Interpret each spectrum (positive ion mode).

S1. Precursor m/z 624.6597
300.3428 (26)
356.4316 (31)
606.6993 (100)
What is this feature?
Tentative composition C41H86NO2+. A better scan would help confirm this. Some main peaks are unassigned, so the spectrum may be mixed. RT = 1508 s

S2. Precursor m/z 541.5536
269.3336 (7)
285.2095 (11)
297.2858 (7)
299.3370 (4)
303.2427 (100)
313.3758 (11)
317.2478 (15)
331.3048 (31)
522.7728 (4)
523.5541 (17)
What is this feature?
Tentative composition C35H73O3+. A better scan would help confirm this. Some main peaks are unassigned, so the spectrum may be mixed. RT = 1519 s

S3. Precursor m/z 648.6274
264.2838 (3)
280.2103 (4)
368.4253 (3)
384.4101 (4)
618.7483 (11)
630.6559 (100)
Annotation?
Tentative composition C42H82NO3+. Another ion of the same compound would help confirm this. Some main peaks are unassigned, so the spectrum may be mixed. RT = 1517 s

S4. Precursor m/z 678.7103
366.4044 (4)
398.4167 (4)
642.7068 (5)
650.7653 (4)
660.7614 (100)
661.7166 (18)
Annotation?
Tentative composition C45H92NO2+. A better scan would help confirm this. RT = 1521 s

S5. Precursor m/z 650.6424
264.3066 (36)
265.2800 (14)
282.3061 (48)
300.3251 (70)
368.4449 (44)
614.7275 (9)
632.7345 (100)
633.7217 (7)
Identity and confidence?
The ion is C42H84NO3+. A better scan would help confirm this. RT = 1509 s

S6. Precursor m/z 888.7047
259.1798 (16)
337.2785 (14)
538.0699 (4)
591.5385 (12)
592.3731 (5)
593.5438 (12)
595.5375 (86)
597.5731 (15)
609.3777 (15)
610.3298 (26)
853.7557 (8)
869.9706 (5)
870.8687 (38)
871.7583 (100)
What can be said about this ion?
The ion is C57H94NO6+. A better scan would help confirm this. Some main peaks are unassigned, so the spectrum may be mixed. RT = 1508 s

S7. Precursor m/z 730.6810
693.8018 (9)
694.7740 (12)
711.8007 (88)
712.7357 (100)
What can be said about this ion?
Tentative composition C44H90NO6+. The selected precursor is its M+2 isotope peak. RT = 1500 s

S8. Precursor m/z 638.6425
284.2943 (13) C18H38NO+
298.3097 (3)
310.3463 (8) C21H44N+
326.3411 (3)
327.3444 (5)
336.3616 (11) C23H46N+
354.3724 (25) C23H48NO+
372.3832 (5) C23H50NO2+
382.4035 (3)
602.6233 (11) C41H80NO+
606.6165 (4) C40H80NO2+
620.6328 (100) C41H82NO2+
Identity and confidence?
Likely the lipid Cer 41:0;O2 (C41H83NO3, [M+H]+). Confidence 0.78. RT = 1520 s

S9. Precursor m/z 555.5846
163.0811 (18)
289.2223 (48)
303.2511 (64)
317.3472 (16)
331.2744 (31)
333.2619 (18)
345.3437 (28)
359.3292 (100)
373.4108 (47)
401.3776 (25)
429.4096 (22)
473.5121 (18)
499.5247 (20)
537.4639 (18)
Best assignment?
The ion is C40H75+. A better scan would help confirm this. Some main peaks are unassigned, so the spectrum may be mixed. RT = 1513 s

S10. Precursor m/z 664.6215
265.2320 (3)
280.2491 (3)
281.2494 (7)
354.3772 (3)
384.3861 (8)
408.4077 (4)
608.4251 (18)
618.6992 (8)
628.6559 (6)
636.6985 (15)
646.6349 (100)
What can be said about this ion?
The ion is C42H82NO4+. A better scan would help confirm this. Some main peaks are unassigned, so the spectrum may be mixed. RT = 1500 s

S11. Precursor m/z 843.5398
503.2436 (68) C32H31N4O2+
521.2543 (16) C32H33N4O3+
565.2438 (100) C33H33N4O5+
What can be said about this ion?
Tentative composition C53H71N4O5+. Confidence 0.54. RT = 1513 s

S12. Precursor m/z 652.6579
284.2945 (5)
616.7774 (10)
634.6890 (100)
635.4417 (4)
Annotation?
Tentative composition C42H86NO3+. A better scan would help confirm this. Some main peaks are unassigned, so the spectrum may be mixed. RT = 1519 s

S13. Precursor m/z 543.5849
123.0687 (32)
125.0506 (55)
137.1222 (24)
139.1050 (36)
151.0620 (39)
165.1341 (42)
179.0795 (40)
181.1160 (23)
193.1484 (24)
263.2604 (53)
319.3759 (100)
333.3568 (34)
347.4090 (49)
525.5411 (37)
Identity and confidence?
Tentative composition C39H75+. A better scan would help confirm this. Some main peaks are unassigned, so the spectrum may be mixed. RT = 1511 s

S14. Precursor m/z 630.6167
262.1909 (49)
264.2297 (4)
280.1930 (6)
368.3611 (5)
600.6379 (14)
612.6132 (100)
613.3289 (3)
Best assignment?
Tentative composition C42H80NO2+. A better scan would help confirm this. RT = 1515 s

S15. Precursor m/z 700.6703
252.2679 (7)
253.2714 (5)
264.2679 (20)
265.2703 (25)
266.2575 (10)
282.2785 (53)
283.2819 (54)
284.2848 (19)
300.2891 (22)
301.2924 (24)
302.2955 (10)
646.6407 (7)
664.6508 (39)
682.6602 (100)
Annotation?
The ion is C43H88NO5+. The selected precursor is its M+2 isotope peak. RT = 1512 s

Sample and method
Source given for the study: soil microbial community
Instrument: LTQ Orbitrap Velos Pro
Time: 10 min after wet-up
Method: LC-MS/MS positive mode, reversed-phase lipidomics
Material: arid grassland soil
Treatment: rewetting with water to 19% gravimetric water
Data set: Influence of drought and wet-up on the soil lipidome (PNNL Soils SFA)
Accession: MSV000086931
